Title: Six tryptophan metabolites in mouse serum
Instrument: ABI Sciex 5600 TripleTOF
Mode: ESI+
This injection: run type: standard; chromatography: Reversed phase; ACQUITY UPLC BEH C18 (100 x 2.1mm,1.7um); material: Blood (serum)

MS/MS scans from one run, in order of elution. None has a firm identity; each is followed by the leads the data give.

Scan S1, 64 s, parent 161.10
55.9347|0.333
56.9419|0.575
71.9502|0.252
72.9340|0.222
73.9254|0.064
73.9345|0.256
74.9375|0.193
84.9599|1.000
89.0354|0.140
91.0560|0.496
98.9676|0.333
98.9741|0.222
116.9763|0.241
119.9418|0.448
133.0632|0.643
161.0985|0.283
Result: Reads as inorganic or metal-containing ion. This scan alone may not settle the call. Confidence 0.78.

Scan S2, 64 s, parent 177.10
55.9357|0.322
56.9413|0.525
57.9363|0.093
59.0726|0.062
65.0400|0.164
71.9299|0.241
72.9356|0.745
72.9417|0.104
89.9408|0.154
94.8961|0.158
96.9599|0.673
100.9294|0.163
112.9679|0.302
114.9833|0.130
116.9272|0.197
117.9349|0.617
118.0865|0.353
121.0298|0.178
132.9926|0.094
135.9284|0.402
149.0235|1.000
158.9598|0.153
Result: Reads as inorganic or metal-containing ion. Confidence 0.80.

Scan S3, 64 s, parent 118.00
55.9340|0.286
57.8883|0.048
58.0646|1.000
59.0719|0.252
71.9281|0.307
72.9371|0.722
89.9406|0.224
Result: Reads as inorganic or metal-containing ion. Confidence 0.80.

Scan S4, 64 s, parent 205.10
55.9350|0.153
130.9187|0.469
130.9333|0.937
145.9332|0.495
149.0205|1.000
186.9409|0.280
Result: Reads as inorganic or metal-containing ion. This scan alone may not settle the call. Confidence 0.78.

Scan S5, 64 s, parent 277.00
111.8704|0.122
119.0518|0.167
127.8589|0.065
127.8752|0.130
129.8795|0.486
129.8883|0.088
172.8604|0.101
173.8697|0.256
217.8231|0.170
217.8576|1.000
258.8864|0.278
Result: Reads as inorganic or metal-containing ion. Confidence 0.80.

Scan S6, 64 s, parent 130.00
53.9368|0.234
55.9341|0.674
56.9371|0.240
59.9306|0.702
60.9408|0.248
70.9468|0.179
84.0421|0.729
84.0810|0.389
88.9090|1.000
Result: Reads as inorganic or metal-containing ion. Confidence 0.80.

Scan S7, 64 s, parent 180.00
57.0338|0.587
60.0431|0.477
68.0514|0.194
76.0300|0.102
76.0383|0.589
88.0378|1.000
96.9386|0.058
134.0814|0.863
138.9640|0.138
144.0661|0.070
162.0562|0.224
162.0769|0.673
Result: Reads as inorganic or metal-containing ion. This scan alone may not settle the call. Confidence 0.78.

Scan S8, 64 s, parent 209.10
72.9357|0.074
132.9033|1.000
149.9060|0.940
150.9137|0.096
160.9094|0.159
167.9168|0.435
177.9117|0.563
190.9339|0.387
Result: Reads as inorganic or metal-containing ion. Confidence 0.80.
